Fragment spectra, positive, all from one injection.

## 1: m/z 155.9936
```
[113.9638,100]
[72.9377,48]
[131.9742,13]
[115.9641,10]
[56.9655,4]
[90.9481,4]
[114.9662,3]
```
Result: Likely inorganic or metal-containing ion. RT 13.7 min.

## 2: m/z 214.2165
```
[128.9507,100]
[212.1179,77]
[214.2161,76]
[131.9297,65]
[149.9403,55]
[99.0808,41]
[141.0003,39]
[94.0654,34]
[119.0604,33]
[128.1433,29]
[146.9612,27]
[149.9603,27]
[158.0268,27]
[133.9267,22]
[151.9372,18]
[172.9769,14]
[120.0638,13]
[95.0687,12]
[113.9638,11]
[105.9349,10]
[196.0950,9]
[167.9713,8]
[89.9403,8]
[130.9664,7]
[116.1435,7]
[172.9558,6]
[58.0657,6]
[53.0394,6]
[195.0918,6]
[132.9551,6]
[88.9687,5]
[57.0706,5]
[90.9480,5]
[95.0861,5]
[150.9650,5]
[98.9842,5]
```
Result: Tentative composition C13H28NO+. Much of the strong signal is not assigned to this ion. RT 13.7 min.

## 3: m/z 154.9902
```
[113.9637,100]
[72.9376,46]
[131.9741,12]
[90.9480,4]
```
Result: Likely inorganic or metal-containing ion. RT 13.7 min.

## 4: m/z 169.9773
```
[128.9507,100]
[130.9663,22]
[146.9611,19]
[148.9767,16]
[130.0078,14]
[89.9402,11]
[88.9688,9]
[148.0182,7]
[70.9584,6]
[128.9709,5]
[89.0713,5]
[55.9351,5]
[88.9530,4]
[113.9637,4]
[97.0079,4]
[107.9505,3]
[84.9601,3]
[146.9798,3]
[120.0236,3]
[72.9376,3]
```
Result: Likely inorganic or metal-containing ion. RT 13.8 min.

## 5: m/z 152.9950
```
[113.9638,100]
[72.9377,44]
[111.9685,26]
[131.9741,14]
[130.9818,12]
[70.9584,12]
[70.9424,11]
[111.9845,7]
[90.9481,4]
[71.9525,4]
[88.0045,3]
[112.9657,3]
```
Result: Likely inorganic or metal-containing ion. RT 13.8 min.

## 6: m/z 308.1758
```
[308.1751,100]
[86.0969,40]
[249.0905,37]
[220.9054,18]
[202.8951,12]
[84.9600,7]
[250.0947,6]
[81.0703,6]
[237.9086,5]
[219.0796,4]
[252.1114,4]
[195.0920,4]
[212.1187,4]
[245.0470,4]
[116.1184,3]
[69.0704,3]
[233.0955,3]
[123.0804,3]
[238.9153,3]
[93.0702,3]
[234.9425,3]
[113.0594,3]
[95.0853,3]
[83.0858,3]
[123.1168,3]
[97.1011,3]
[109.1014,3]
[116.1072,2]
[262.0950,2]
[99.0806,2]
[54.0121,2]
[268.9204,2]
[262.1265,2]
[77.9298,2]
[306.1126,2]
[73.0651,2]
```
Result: Fragments with one fitting formula: 123.1168 C9H15+, 123.0804 C8H11O+, 116.1184 C5H14N3+, 116.1072 C6H14NO+, 109.1014 C8H13+, 99.0806 C6H11O+, 97.1011 C7H13+, 95.0853 C7H11+, 93.0702 C7H9+, 86.0969 C5H12N+, 83.0858 C6H11+, 81.0703 C6H9+, 73.0651 C4H9O+. Commonly read as 86.0969 (leucine or isoleucine immonium), though other structures fit. RT 13.7 min.

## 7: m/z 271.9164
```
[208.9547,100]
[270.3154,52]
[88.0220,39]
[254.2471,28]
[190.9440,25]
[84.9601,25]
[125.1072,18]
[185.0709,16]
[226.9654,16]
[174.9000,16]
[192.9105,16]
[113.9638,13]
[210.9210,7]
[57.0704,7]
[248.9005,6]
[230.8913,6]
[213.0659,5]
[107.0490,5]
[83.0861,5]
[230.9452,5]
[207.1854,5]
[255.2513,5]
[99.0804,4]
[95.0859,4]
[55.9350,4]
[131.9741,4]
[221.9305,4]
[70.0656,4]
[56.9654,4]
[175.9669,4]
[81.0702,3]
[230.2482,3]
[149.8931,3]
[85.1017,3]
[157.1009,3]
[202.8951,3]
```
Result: Likely inorganic or metal-containing ion. RT 13.7 min.

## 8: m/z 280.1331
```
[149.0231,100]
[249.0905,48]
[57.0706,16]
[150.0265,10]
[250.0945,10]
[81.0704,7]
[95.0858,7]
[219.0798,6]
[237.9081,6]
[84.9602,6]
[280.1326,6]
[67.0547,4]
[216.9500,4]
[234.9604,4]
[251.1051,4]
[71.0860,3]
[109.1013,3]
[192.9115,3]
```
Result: The ion is C18H18NO2+. Much of the strong signal is not assigned to this ion. RT 13.8 min.

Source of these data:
Source: Nelumbo nucifera
MS platform: Q Exactive
Study design: Lotus leaf (Nelumbinis Folium) was analysed by LC-MS/MS for a GNPS molecular networking workshop.
Material: leaf
Method: Q Exactive
Data set: Workshop molecular network
